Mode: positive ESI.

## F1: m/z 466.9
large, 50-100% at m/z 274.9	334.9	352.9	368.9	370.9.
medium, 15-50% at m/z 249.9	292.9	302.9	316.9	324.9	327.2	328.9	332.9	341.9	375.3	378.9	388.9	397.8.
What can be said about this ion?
Likely inorganic or metal-containing ion. RT 106 s.

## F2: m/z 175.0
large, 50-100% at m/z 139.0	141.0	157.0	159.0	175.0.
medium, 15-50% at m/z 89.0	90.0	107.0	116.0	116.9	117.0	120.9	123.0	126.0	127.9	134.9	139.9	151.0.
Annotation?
Likely inorganic or metal-containing ion. RT 107 s.

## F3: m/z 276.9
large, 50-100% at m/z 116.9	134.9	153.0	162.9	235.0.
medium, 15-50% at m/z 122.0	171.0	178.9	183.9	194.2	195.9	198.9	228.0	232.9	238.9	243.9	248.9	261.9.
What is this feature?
Likely inorganic or metal-containing ion. RT 107 s.

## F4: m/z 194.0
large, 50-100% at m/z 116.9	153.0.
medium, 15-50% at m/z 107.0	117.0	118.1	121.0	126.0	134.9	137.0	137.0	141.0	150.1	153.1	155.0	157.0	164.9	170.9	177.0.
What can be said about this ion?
Likely inorganic or metal-containing ion. RT 109 s.

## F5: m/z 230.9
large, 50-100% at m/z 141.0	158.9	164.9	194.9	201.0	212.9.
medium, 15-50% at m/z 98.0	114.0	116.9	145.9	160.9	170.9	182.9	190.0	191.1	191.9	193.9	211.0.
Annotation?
Likely inorganic or metal-containing ion. RT 110 s.

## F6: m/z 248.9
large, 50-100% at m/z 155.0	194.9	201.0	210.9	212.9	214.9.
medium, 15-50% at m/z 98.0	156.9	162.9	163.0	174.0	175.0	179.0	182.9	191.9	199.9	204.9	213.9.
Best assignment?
Likely inorganic or metal-containing ion. RT 111 s.

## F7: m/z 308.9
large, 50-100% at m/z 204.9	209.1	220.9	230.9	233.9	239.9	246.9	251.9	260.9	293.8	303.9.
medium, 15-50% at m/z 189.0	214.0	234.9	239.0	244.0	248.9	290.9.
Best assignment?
Likely inorganic or metal-containing ion. RT 112 s.

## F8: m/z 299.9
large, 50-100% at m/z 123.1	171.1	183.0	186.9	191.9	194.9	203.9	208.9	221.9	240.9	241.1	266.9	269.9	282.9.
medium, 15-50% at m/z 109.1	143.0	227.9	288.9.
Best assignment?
Likely inorganic or metal-containing ion. RT 114 s.

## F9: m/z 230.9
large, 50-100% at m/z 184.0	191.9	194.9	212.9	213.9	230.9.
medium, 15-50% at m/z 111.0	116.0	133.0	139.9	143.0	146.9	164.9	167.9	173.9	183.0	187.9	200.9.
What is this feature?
Likely inorganic or metal-containing ion. RT 116 s.

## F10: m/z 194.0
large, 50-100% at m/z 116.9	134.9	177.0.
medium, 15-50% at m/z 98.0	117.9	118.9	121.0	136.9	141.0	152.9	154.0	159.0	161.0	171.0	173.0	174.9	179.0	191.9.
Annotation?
Likely inorganic or metal-containing ion. RT 117 s.

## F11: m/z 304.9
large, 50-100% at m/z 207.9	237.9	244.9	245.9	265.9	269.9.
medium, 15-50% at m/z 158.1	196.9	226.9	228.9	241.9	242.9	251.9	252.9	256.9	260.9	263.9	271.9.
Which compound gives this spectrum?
Likely inorganic or metal-containing ion. RT 120 s.

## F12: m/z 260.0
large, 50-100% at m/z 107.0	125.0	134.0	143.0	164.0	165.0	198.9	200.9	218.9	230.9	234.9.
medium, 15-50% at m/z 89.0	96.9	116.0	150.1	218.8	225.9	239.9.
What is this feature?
Likely inorganic or metal-containing ion. RT 120 s.

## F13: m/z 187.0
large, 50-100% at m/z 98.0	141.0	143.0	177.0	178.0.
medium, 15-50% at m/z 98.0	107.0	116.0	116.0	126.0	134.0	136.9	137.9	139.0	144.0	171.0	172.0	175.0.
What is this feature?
Likely inorganic or metal-containing ion. RT 121 s.

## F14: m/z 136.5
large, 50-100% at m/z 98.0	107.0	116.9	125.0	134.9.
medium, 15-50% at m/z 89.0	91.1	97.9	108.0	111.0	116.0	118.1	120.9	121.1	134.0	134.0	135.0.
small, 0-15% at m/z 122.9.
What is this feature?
Likely inorganic or metal-containing ion. RT 122 s.

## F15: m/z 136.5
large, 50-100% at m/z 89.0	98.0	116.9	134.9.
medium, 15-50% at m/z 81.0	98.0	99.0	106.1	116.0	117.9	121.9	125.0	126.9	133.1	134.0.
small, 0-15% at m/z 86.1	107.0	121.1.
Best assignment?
Likely inorganic or metal-containing ion. A better scan would help confirm this. RT 123 s.

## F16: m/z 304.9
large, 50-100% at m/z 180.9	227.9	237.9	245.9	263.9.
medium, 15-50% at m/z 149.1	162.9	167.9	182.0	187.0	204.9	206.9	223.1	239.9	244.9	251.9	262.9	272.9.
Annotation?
Likely inorganic or metal-containing ion. RT 123 s.

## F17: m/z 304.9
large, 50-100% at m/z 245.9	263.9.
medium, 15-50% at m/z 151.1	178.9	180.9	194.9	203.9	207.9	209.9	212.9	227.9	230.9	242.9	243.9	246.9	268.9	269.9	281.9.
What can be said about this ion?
Likely inorganic or metal-containing ion. RT 126 s.

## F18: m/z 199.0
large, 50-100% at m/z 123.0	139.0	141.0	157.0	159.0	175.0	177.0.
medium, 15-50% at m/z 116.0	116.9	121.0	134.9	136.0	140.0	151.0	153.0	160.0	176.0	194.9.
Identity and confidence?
Likely inorganic or metal-containing ion. RT 127 s.

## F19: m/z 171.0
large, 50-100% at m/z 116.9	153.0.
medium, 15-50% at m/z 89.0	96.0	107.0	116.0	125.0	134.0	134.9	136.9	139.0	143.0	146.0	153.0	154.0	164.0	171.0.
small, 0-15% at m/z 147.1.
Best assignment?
Likely inorganic or metal-containing ion. RT 127 s.

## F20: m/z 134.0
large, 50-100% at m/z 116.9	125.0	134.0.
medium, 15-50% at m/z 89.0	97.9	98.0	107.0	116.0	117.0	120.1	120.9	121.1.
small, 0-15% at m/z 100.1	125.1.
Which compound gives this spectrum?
Likely inorganic or metal-containing ion. A better scan would help confirm this. RT 128 s.

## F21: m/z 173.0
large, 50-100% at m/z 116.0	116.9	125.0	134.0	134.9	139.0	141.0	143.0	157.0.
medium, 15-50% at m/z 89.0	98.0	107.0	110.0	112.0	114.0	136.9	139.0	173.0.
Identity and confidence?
Likely inorganic or metal-containing ion. RT 128 s.

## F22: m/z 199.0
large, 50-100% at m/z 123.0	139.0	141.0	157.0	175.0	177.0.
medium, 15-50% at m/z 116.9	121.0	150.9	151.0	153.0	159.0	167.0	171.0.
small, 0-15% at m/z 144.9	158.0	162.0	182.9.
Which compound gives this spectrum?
Likely inorganic or metal-containing ion. RT 128 s.

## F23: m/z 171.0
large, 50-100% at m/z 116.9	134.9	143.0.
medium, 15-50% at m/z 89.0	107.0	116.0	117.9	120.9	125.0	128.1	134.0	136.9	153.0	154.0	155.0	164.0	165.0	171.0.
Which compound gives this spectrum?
Likely inorganic or metal-containing ion. RT 131 s.

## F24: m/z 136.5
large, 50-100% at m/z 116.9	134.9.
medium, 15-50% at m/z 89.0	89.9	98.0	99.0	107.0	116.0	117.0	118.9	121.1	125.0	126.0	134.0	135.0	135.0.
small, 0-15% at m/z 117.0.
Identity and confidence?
Likely inorganic or metal-containing ion. RT 131 s.

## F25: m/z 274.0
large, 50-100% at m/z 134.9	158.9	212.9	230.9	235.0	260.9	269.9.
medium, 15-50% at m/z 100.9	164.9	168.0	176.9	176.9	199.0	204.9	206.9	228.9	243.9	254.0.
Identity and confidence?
Likely inorganic or metal-containing ion. RT 132 s.
